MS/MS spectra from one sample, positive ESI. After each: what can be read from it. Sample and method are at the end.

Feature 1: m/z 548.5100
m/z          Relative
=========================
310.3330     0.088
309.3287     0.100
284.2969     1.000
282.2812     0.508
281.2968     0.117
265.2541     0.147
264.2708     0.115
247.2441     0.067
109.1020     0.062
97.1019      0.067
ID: Ranked ion formulas (unconfirmed): C35H66NO3+ (63% of fragment height). Low-mass fragments fit 109.1020 C8H13+, 97.1019 C7H13+. Retention time: 3801 s.

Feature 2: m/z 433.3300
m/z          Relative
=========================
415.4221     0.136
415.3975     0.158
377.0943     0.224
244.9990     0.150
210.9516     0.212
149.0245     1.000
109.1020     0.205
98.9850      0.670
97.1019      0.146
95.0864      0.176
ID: Low-mass fragments fit 109.1020 C8H13+, 97.1019 C7H13+, 95.0864 C7H11+. Retention time: 3688 s.

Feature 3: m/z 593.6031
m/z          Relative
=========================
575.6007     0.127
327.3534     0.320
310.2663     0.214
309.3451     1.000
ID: Tentative composition C38H77N2O2+. Much of the strong signal is not assigned to this ion. Retention time: 3778 s.

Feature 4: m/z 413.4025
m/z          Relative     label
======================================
396.2762     0.035
395.3914     1.000        C26H51O2+
341.3325     0.157
297.2025     0.023
283.2144     0.024
259.2341     0.029
255.1558     0.052
241.1821     0.035
109.0181     0.050
97.0433      0.044
ID: Tentative composition C26H53O3+. Confidence 0.84. Retention time: 3791 s.

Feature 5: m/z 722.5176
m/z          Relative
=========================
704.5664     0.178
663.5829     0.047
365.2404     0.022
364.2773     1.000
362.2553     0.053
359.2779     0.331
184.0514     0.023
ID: Ion formula C41H73NO7P+; adduct and structure open. Class: Glycerophospholipids. This scan alone may not settle the call. Confidence 0.97. Retention time: 3762 s.

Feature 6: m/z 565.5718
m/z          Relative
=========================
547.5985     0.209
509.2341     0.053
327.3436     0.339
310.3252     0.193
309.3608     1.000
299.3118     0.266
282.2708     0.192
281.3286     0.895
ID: Ion formula C36H73N2O2+; adduct and structure open. This scan alone may not settle the call. Much of the strong signal is not assigned to this ion. Retention time: 3761 s.

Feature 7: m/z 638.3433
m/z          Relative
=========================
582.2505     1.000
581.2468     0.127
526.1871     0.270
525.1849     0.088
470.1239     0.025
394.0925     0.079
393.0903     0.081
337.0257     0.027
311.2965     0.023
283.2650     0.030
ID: Tentative composition C33H54NO7P2+. Another ion of the same compound would help confirm this. Much of the strong signal is not assigned to this ion. Retention time: 3767 s.

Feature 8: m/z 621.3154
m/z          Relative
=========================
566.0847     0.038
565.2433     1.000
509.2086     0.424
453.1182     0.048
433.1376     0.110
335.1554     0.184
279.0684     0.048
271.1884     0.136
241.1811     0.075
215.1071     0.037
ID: Ion formula C33H51O7P2+; adduct and structure open. This scan alone may not settle the call. Retention time: 3677 s.

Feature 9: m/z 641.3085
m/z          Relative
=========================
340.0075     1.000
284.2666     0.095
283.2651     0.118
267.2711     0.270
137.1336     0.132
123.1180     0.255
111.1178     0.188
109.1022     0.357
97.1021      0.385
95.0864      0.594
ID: Low-mass fragments fit 137.1336 C10H17+, 123.1180 C9H15+, 111.1178 C8H15+, 109.1022 C8H13+, 97.1021 C7H13+, 95.0864 C7H11+. Retention time: 3710 s.

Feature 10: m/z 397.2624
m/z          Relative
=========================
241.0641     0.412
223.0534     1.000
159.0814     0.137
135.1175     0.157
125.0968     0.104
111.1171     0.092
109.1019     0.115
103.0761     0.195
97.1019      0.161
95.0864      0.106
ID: Low-mass fragments fit 135.1175 C10H15+, 125.0968 C8H13O+, 111.1171 C8H15+, 109.1019 C8H13+, 103.0761 C5H11O2+, 97.1019 C7H13+, 95.0864 C7H11+. Retention time: 3770 s.

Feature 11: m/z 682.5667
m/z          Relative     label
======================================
682.5679     0.022        C40H76NO7+ precursor
520.5133     0.042        C34H66NO2+
504.5178     0.048        C34H66NO+
502.5024     0.032
490.5025     0.024
282.2816     0.117        C18H36NO+
264.2709     1.000        C18H34N+
256.2658     0.025
252.2709     0.117        C17H34N+
ID: Likely the lipid HexCer 34:1;O2 (C40H77NO8, [M+H-H2O]+). Confidence 0.81. Retention time: 3717 s.

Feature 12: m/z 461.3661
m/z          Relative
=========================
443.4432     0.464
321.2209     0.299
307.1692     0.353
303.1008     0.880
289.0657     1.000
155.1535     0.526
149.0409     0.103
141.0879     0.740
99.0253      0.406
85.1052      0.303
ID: Ion formula C29H49O4+; adduct and structure open. This scan alone may not settle the call. Much of the strong signal is not assigned to this ion. Retention time: 3808 s.

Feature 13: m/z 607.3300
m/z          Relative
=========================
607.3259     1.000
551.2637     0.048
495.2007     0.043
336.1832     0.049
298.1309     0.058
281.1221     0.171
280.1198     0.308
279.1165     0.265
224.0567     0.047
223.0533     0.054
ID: No confident match or formula. Retention time: 3697 s.

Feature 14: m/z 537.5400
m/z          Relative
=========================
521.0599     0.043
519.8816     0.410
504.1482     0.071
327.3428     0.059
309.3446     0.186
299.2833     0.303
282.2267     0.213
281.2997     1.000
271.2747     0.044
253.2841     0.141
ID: Ion formula C34H69N2O2+; adduct and structure open. This scan alone may not settle the call. Much of the strong signal is not assigned to this ion. Retention time: 3727 s.

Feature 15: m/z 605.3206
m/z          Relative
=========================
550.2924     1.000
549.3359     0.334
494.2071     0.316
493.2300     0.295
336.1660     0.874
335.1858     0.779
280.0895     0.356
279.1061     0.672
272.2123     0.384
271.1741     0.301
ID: Ion formula C33H51O6P2+; adduct and structure open. This scan alone may not settle the call. Retention time: 3794 s.

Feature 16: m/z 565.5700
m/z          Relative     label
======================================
565.5707     0.220        C36H73N2O2+ precursor
547.5609     0.035
327.3393     0.874        C20H43N2O+
310.3127     0.980        C20H40NO+
309.3288     0.406        C20H41N2+
299.3082     0.875        C18H39N2O+
282.2812     1.000        C18H36NO+
281.2975     0.403        C18H37N2+
ID: Likely N-[2-(hexadecanoylamino)ethyl]octadecanamide, CCCCCCCCCCCCCCCCCC(=O)NCCNC(=O)CCCCCCCCCCCCCCC or a close isomer (C36H72N2O2, [M+H]+). Class: Fatty Acyls. Confidence 0.73. Retention time: 3702 s.
Chance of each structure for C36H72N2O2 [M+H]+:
N-[2-(hexadecanoylamino)ethyl]octadecanamide, CCCCCCCCCCCCCCCCCC(=O)NCCNC(=O)CCCCCCCCCCCCCCC, p=0.73
something else, p=0.27

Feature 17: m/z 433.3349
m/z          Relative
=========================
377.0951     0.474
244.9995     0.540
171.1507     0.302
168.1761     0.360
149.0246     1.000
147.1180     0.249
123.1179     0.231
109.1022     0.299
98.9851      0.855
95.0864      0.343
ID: Tentative composition C27H45O4+. Retention time: 3753 s.

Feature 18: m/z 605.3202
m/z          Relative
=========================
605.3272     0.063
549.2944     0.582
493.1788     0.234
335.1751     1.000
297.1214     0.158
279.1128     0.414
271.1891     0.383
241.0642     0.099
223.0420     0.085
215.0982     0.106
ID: Ion formula C33H51O6P2+; adduct and structure open. This scan alone may not settle the call. Retention time: 3799 s.

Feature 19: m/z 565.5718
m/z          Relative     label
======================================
565.5708     0.063        C36H73N2O2+ precursor
327.3394     0.531        C20H43N2O+
310.3128     1.000        C20H40NO+
309.3289     0.274        C20H41N2+
299.3083     0.541        C18H39N2O+
282.2814     0.976        C18H36NO+
281.2976     0.280        C18H37N2+
ID: Likely N-[2-(hexadecanoylamino)ethyl]octadecanamide, CCCCCCCCCCCCCCCCCC(=O)NCCNC(=O)CCCCCCCCCCCCCCC or a close isomer (C36H72N2O2, [M+H]+). Class: Fatty Acyls. Confidence 0.73. Retention time: 3760 s.
Chance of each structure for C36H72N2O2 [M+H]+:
N-[2-(hexadecanoylamino)ethyl]octadecanamide, CCCCCCCCCCCCCCCCCC(=O)NCCNC(=O)CCCCCCCCCCCCCCC, p=0.73
something else, p=0.27

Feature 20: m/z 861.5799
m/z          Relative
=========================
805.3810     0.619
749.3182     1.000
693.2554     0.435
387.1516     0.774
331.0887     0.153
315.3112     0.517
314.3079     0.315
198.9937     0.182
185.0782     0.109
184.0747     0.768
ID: Tentative composition C48H82N2O9P+. Retention time: 3738 s.

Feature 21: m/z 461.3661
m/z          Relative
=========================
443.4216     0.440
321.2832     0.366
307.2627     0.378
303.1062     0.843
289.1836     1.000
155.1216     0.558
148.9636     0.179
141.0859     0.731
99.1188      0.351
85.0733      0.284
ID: Tentative composition C29H49O4+. Much of the strong signal is not assigned to this ion. Retention time: 3743 s.

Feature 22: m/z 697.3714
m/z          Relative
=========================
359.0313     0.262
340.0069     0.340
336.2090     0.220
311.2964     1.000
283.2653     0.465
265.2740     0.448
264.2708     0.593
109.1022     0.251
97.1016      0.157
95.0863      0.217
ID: Low-mass fragments fit 109.1022 C8H13+, 97.1016 C7H13+, 95.0863 C7H11+. Retention time: 3787 s.

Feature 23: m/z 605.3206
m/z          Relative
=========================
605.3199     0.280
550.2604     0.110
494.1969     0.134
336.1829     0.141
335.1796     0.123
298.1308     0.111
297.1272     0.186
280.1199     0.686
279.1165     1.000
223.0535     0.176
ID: Likely Bis (2,4-di-tert-butylphenyl) pentaerythritol diphosphite, CC(C)(C)c1ccc(OP2OCC3(CO2)COP(Oc2ccc(C(C)(C)C)cc2C(C)(C)C)OC3)c(C(C)(C)C)c1 or a close isomer (C33H50O6P2, [M+H]+). Retention time: 3794 s.

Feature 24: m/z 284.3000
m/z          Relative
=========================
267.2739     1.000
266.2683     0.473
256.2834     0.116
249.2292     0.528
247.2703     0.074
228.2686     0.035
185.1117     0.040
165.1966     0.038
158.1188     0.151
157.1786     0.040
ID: Mass differences fit NH3 to 267.2739. Retention time: 3813 s.

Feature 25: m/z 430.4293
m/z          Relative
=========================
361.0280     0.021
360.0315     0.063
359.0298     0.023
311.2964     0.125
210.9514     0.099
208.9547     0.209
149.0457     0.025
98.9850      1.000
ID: Tentative composition C26H56NO3+. Another ion of the same compound would help confirm this. Much of the strong signal is not assigned to this ion. Retention time: 3792 s.

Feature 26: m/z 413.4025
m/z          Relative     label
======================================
395.3690     0.265
301.1430     0.082
255.2150     0.090
135.1190     0.091
123.1179     0.096        C9H15+
111.1182     0.088        C8H15+
109.0657     0.885        C7H9O+
97.1019      0.100        C7H13+
97.0657      1.000        C6H9O+
95.0864      0.172        C7H11+
ID: C26H53O3+; most likely C26H52O3 as [M+H]+. No structure assigned. Confidence 0.79. Retention time: 3790 s.

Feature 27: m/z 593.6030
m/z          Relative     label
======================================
593.6033     0.032        C38H77N2O2+ precursor
327.3394     0.568        C20H43N2O+
310.3128     1.000        C20H40NO+
309.3292     0.276        C20H41N2+
ID: Likely CCCCCCCCCCCCCCCCCC(=O)NCCNC(=O)CCCCCCCCCCCCCCCCC or a close isomer (C38H76N2O2, [M+H]+). Class: Fatty Acyls. Confidence 0.75. Retention time: 3714 s.
Chance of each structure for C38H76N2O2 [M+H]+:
CCCCCCCCCCCCCCCCCC(=O)NCCNC(=O)CCCCCCCCCCCCCCCCC, p=0.75
something else, p=0.25

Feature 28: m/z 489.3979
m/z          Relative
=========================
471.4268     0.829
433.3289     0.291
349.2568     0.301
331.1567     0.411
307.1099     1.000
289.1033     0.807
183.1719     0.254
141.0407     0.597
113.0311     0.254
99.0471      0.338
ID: Ion formula C31H53O4+; adduct and structure open. This scan alone may not settle the call. Much of the strong signal is not assigned to this ion. Retention time: 3713 s.

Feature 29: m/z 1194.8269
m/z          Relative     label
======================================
899.6096     0.307        C56H83O9+
843.5473     0.271        C52H75O9+
787.4841     0.306        C48H67O9+
731.4210     0.778        C44H59O9+
729.2961     0.168        C41H45O12+
675.3584     0.683        C40H51O9+
619.2957     0.624
563.2324     1.000
415.1789     0.130        C23H27O7+
219.1760     0.437        C15H23O+
ID: Tentative composition C73H112NO12+. Confidence 0.35. Retention time: 3807 s.

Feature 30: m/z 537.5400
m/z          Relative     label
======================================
537.5410     0.156        C34H69N2O2+ precursor
327.3395     0.167        C20H43N2O+
310.3128     0.190        C20H40NO+
309.3289     0.074        C20H41N2+
299.3083     0.958        C18H39N2O+
282.2814     1.000        C18H36NO+
281.2977     0.400        C18H37N2+
271.2768     0.175        C16H35N2O+
254.2501     0.187        C16H32NO+
253.2660     0.087        C16H33N2+
ID: C34H69N2O2+; most likely C34H68N2O2 as [M+H]+. No structure assigned. Class: Fatty Acyls. Confidence 0.99. Retention time: 3725 s.
Chance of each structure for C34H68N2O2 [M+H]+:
N-[2-(hexadecanoylamino)ethyl]hexadecanamide, CCCCCCCCCCCCCCCC(=O)NCCNC(=O)CCCCCCCCCCCCCCC, p=0.30
CCCCCCCCCCCCCCCCCC(=O)NCCNC(=O)CCCCCCCCCCCCC (in silico), p=0.04
something else, p=0.66

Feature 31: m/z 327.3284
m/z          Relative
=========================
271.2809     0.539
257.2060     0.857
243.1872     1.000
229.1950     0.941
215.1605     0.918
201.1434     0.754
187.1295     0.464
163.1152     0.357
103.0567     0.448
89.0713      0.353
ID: Ion formula C21H43O2+; adduct and structure open. This scan alone may not settle the call. Much of the strong signal is not assigned to this ion. Retention time: 3696 s.

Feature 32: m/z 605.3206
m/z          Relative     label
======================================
549.2933     0.669        C30H47O5P2+
493.2437     0.254
335.1916     1.000        C16H33O3P2+
297.1194     0.166
279.1132     0.466
271.2198     0.428
243.1901     0.064
241.0808     0.117
223.0492     0.091
215.1148     0.102
ID: [M+H]+ of C33H50O6P2; best candidate, uncertain: Bis (2,4-di-tert-butylphenyl) pentaerythritol diphosphite, CC(C)(C)c1ccc(OP2OCC3(CO2)COP(Oc2ccc(C(C)(C)C)cc2C(C)(C)C)OC3)c(C(C)(C)C)c1. Class: Benzene and substituted derivatives. Confidence 0.52. Retention time: 3664 s.
Chance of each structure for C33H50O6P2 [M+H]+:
Bis (2,4-di-tert-butylphenyl) pentaerythritol diphosphite, CC(C)(C)c1ccc(OP2OCC3(CO2)COP(Oc2ccc(C(C)(C)C)cc2C(C)(C)C)OC3)c(C(C)(C)C)c1, p=0.52
CC(C)Cc1ccc(OP2OCC3(COP(Oc4ccc(C(C)(C)C)cc4CC(C)C)OC3)CO2)c(C(C)(C)C)c1, p=0.05
CC(C)(C)c1cccc(C(C)(C)C)c1OP1OCC2(CO1)COP(Oc1c(C(C)(C)C)cccc1C(C)(C)C)OC2, p=0.03
something else, p=0.40

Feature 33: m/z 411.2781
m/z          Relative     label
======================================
372.8882     0.319
217.0203     0.914
163.1497     0.421        C12H19+
149.1341     0.505        C11H17+
135.1189     0.512        C10H15+
123.1177     0.458        C9H15+
121.0660     0.836        C8H9O+
109.1021     0.807        C8H13+
97.1021      0.527        C7H13+
95.0865      1.000        C7H11+
ID: Tentative composition C23H39O6+. Confidence 0.79. Retention time: 3770 s.

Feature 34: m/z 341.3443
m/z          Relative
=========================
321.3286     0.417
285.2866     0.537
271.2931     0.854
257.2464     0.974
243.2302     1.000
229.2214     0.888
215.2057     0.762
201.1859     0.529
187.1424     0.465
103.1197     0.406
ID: Tentative composition C22H45O2+. Much of the strong signal is not assigned to this ion. Retention time: 3790 s.

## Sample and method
Organism or sample type: Mus musculus
MS platform: LTQ Orbitrap Velos
Preparation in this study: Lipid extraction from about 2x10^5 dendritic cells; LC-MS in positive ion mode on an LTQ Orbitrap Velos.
Time: 24 h
Material: dendritic cells
Treatment: West Nile virus wild type (WNV-NY)
Method: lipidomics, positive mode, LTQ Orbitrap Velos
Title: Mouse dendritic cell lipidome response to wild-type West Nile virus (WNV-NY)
